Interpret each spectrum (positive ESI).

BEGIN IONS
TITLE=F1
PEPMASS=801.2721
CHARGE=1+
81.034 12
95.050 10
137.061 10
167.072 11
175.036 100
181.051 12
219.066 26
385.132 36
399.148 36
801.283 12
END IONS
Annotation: [M+Na]+ of C41H46O15; best candidate, uncertain: COc1cc(C(O)C(CO)Oc2ccc(C(O)C(CO)Oc3c(OC)cc(C4Oc5c(OC)cc(C=CC=O)cc5C4CO)cc3OC)cc2OC)ccc1O. Estimated probability 0.60. Retention time: 3.5 min.
Candidates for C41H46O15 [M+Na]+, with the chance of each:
  0.60 COc1cc(C(O)C(CO)Oc2ccc(C(O)C(CO)Oc3c(OC)cc(C4Oc5c(OC)cc(C=CC=O)cc5C4CO)cc3OC)cc2OC)ccc1O
  0.40 other
Peak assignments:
  81.034: C5H5O+
  95.050: C6H7O+
  137.061: C8H9O2+
  167.072: C9H11O3+
  175.036: C8H8NaO3+
  181.051: C9H9O4+
  219.066: C12H11O4+

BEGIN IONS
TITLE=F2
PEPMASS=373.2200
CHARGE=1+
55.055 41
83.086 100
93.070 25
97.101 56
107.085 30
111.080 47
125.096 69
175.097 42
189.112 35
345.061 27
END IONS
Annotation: Ion formula probably C19H33O7+. Estimated probability 0.88. Retention time: 3.5 min.
Peak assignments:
  55.055: C4H7+
  83.086: C6H11+
  93.070: C7H9+
  97.101: C7H13+
  107.085: C8H11+
  111.080: C7H11O+
  175.097: C8H15O4+
  189.112: C9H17O4+

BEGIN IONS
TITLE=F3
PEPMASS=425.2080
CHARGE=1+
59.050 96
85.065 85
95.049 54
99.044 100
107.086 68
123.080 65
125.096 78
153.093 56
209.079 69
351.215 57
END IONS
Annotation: Fragments with one fitting formula: 107.086 C8H11+, 59.050 C3H7O+. Formula: undetermined. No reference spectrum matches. Retention time: 3.5 min.

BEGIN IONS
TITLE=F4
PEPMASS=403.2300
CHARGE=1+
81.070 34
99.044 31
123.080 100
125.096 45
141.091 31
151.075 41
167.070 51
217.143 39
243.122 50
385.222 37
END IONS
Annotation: Tentative formulas, best first: C20H35O8+ (score 0.62, explains 95%). The first would be C20H34O8 as [M+H]+. If C20H35O8+: peaks explained: 385.222 C20H33O7+, 243.122 C12H19O5+, 217.143 C11H21O4+, 167.070 C9H11O3+, 151.075 C9H11O2+, 141.091 C8H13O2+, 99.044 C5H7O2+, 81.070 C6H9+. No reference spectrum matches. Retention time: 3.5 min.

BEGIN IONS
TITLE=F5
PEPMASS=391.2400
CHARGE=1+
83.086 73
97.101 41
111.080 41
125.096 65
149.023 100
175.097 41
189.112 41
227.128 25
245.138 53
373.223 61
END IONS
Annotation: Fragments with one fitting formula: 97.101 C7H13+, 83.086 C6H11+. Formula: undetermined. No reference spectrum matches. Retention time: 3.5 min.

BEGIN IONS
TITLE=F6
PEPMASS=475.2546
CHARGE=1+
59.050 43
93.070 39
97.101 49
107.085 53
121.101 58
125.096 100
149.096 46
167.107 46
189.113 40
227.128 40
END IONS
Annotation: Fragments with one fitting formula: 121.101 C9H13+, 107.085 C8H11+, 97.101 C7H13+, 93.070 C7H9+, 59.050 C3H7O+. Tentative formulas, best first: C23H39O10+ (score 0.36, explains 96%). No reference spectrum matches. Retention time: 3.5 min.

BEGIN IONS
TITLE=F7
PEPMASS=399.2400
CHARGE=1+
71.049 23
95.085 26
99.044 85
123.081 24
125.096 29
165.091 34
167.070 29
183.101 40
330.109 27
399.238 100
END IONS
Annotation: Ion formula probably C21H35O7+. This scan alone may not settle the call. Estimated probability 0.62. Retention time: 3.5 min.
Peak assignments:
  71.049: C4H7O+
  95.085: C7H11+
  99.044: C5H7O2+
  165.091: C10H13O2+
  167.070: C9H11O3+
  183.101: C10H15O3+
  399.238: C21H35O7+ precursor

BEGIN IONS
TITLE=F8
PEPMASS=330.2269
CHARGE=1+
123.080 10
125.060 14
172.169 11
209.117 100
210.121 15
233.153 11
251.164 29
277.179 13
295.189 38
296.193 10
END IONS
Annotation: C17H32NO5+; most likely C17H28O5 as [M+NH4]+. No structure assigned. Much of the strong signal is not assigned to this ion. Retention time: 3.5 min.

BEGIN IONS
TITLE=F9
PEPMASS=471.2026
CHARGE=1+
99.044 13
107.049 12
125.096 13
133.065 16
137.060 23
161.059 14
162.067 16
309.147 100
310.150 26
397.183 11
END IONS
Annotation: Ion formula probably C26H31O8+. Estimated probability 0.75. Retention time: 3.5 min.
Peak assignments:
  99.044: C5H7O2+
  107.049: C7H7O+
  133.065: C9H9O+
  137.060: C8H9O2+
  161.059: C10H9O2+
  309.147: C20H21O3+

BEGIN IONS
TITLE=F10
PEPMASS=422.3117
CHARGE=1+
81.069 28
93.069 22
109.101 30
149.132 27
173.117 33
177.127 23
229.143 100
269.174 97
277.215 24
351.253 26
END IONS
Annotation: Likely the lipid MG 18:1;O3 (C21H40O7, [M+NH4]+). Estimated probability 0.73. Retention time: 3.6 min.
Peak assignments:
  81.069: C6H9+
  93.069: C7H9+
  109.101: C8H13+
  149.132: C11H17+
  173.117: C9H17O3+
  177.127: C12H17O+
  229.143: C12H21O4+
  277.215: C18H29O2+
  351.253: C21H35O4+ loss of H9NO3

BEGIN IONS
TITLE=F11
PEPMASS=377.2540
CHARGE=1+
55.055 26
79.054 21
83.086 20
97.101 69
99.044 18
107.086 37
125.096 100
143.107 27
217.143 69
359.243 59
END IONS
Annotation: Ion formula probably C19H37O7+. Retention time: 3.6 min.
Peak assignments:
  55.055: C4H7+
  79.054: C6H7+
  83.086: C6H11+
  97.101: C7H13+
  99.044: C5H7O2+
  107.086: C8H11+
  143.107: C8H15O2+
  217.143: C11H21O4+
  359.243: C19H35O6+ loss of H2O

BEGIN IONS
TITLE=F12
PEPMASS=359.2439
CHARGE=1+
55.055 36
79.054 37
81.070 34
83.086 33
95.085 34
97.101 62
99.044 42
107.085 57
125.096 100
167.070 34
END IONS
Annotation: Ion formula probably C19H35O6+. This ion alone may not settle the call. Estimated probability 0.53. Retention time: 3.6 min.
Peak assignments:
  55.055: C4H7+
  79.054: C6H7+
  81.070: C6H9+
  83.086: C6H11+
  95.085: C7H11+
  97.101: C7H13+
  99.044: C5H7O2+
  107.085: C8H11+
  167.070: C9H11O3+

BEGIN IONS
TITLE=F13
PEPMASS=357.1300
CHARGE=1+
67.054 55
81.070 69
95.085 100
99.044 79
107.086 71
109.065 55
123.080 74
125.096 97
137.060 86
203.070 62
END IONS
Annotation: Fragments with one fitting formula: 107.086 C8H11+, 95.085 C7H11+, 81.070 C6H9+, 67.054 C5H7+. Tentative formulas, best first: C15H21N2O8+ (score 0.13, explains 92%). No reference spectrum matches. Retention time: 3.6 min.

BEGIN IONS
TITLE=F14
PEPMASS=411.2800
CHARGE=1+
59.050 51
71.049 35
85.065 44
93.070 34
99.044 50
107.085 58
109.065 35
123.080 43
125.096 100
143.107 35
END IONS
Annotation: Fragments with one fitting formula: 107.085 C8H11+, 93.070 C7H9+, 59.050 C3H7O+. Formula: undetermined. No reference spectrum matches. Retention time: 3.6 min.

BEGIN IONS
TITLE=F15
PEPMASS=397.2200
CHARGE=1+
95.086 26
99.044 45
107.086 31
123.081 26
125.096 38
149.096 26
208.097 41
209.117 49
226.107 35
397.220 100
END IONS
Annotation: Ion formula probably C19H34NaO7+. The call may need more than this one scan. Estimated probability 0.55. Retention time: 3.6 min.
Peak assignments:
  95.086: C7H11+
  99.044: C5H7O2+
  107.086: C8H11+
  149.096: C10H13O+
  209.117: C12H17O3+
  397.220: C19H34NaO7+ precursor

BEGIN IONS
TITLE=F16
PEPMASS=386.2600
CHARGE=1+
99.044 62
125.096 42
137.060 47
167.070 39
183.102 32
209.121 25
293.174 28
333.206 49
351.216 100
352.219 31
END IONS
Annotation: Formula: undetermined. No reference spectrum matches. Retention time: 3.6 min.

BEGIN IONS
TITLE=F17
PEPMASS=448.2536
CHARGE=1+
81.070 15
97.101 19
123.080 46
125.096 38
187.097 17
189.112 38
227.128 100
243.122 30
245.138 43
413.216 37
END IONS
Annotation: Ion formula probably C21H38NO9+. Retention time: 3.6 min.
Peak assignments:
  81.070: C6H9+
  97.101: C7H13+
  187.097: C9H15O4+
  189.112: C9H17O4+
  227.128: C12H19O4+
  243.122: C12H19O5+
  245.138: C12H21O5+
  413.216: C21H33O8+ loss of H2O + NH3

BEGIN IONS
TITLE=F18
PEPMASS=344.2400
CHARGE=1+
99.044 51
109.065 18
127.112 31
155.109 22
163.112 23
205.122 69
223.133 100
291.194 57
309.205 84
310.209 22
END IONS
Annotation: C18H34NO5+; most likely C18H30O5 as [M+NH4]+. No structure assigned. This scan alone may not settle the call. Estimated probability 0.79. Retention time: 3.6 min.
Peak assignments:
  99.044: C5H7O2+
  109.065: C7H9O+
  127.112: C8H15O+
  163.112: C11H15O+
  291.194: C18H27O3+ loss of 2 H2O + NH3
  309.205: C18H29O4+ loss of H2O + NH3

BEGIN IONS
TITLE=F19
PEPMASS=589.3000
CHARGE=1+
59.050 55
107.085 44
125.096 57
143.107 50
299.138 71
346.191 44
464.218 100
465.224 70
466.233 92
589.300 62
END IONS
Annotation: C33H41N4O6+; most likely C33H40N4O6 as [M+H]+. No structure assigned. This scan alone may not settle the call. Estimated probability 0.81. Retention time: 3.6 min.
Candidates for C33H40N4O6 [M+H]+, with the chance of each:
  0.12 CC=C1C(=CC2=NC(=Cc3[nH]c(CC4NC(=O)C(CC)=C4C)c(C)c3CCC(=O)O)C(CCC(=O)O)=C2C)NC(=O)C1C (in silico)
  0.88 other
Peak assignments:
  59.050: C3H7O+
  107.085: C8H11+
  143.107: C8H15O2+
  299.138: C17H19N2O3+
  346.191: C22H24N3O+
  465.224: C28H33O6+
  466.233: C26H32N3O5+
  589.300: C33H41N4O6+ precursor

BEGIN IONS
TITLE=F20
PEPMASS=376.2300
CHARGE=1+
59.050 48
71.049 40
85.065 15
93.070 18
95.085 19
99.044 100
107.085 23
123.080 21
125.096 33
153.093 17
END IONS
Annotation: C18H34NO7+; most likely C18H30O7 as [M+NH4]+. No structure assigned. This scan alone may not settle the call. Estimated probability 0.77. Retention time: 3.6 min.
Peak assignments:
  59.050: C3H7O+
  71.049: C4H7O+
  85.065: C5H9O+
  93.070: C7H9+
  95.085: C7H11+
  99.044: C5H7O2+
  107.085: C8H11+

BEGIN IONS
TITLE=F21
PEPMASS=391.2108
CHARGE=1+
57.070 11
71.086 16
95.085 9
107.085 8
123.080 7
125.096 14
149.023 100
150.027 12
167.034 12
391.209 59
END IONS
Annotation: Ion formula probably C20H32NaO6+. Estimated probability 0.67. Retention time: 3.6 min.
Peak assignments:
  57.070: C4H9+
  71.086: C5H11+
  95.085: C7H11+
  107.085: C8H11+
  149.023: C8H5O3+
  167.034: C8H7O4+
  391.209: C20H32NaO6+ precursor

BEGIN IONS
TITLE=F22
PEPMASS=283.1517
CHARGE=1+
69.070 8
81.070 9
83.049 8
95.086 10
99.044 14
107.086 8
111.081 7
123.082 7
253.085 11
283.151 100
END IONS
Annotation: Fragments with one fitting formula: 107.086 C8H11+, 95.086 C7H11+, 81.070 C6H9+, 69.070 C5H9+. Formula: undetermined. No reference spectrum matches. Retention time: 3.6 min.

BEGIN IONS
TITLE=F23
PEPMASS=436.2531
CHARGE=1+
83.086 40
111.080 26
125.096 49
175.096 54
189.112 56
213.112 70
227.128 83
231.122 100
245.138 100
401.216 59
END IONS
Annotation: Ion formula probably C20H38NO9+. Retention time: 3.6 min.
Peak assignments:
  83.086: C6H11+
  111.080: C7H11O+
  175.096: C8H15O4+
  189.112: C9H17O4+
  213.112: C11H17O4+
  227.128: C12H19O4+
  231.122: C11H19O5+
  245.138: C12H21O5+
  401.216: C20H33O8+ loss of H2O + NH3

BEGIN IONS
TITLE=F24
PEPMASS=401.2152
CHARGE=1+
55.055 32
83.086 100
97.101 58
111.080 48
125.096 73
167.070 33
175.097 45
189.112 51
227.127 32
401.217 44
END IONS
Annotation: Ion formula probably C20H33O8+. Estimated probability 0.70. Retention time: 3.7 min.
Peak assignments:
  55.055: C4H7+
  83.086: C6H11+
  97.101: C7H13+
  111.080: C7H11O+
  167.070: C9H11O3+
  175.097: C8H15O4+
  189.112: C9H17O4+
  227.127: C12H19O4+
  401.217: C20H33O8+ precursor

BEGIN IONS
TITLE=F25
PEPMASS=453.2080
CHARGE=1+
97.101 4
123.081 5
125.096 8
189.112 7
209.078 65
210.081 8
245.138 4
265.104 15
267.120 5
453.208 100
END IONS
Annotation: C21H34NaO9+; most likely C21H34O9 as [M+Na]+. No structure assigned. Estimated probability 0.88. Retention time: 3.7 min.
Peak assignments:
  97.101: C7H13+
  189.112: C9H17O4+
  209.078: C9H14NaO4+
  265.104: C12H18NaO5+
  267.120: C12H20NaO5+
  453.208: C21H34NaO9+ precursor

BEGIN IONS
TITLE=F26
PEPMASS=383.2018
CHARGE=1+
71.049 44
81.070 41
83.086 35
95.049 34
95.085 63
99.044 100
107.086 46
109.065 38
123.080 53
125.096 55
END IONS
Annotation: Fragments with one fitting formula: 107.086 C8H11+, 95.085 C7H11+, 83.086 C6H11+, 81.070 C6H9+. Tentative formulas, best first: C17H36O5PS+ (score 0.31, explains 96%). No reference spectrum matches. Retention time: 3.7 min.

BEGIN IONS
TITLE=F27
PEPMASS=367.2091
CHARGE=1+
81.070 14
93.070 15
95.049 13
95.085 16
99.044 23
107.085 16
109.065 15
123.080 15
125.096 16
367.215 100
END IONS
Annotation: Ion formula probably C20H31O6+. Estimated probability 0.67. Retention time: 3.7 min.
Peak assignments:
  81.070: C6H9+
  93.070: C7H9+
  95.049: C6H7O+
  95.085: C7H11+
  99.044: C5H7O2+
  107.085: C8H11+
  109.065: C7H9O+
  367.215: C20H31O6+ precursor

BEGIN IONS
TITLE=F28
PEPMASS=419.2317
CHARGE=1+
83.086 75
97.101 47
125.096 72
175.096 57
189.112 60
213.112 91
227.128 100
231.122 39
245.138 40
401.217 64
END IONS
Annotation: Ion formula probably C20H35O9+. Retention time: 3.7 min.
Peak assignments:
  83.086: C6H11+
  97.101: C7H13+
  175.096: C8H15O4+
  189.112: C9H17O4+
  213.112: C11H17O4+
  227.128: C12H19O4+
  231.122: C11H19O5+
  245.138: C12H21O5+
  401.217: C20H33O8+ loss of H2O

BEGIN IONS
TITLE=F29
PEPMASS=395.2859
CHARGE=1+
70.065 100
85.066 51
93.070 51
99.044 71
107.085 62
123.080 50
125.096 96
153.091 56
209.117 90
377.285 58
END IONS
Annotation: Ion formula probably C22H39N2O4+. Estimated probability 0.72. Retention time: 3.7 min.
Peak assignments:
  70.065: C4H8N+
  85.066: C5H9O+
  93.070: C7H9+
  99.044: C5H7O2+
  107.085: C8H11+
  153.091: C9H13O2+
  209.117: C12H17O3+

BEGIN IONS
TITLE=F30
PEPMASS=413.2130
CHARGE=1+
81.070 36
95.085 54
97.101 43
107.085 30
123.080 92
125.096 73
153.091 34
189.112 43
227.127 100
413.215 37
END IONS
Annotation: Fragments with one fitting formula: 107.085 C8H11+, 97.101 C7H13+, 95.085 C7H11+, 81.070 C6H9+. Tentative formulas, best first: C19H34NaO8+ (score 0.11, explains 100%). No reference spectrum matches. Retention time: 3.7 min.

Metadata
Source: Homo sapiens
Instrument: Q Exactive
Preparation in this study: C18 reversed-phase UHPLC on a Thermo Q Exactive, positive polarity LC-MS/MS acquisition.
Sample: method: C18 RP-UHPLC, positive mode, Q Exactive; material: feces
Dataset: ONR HumanStudy
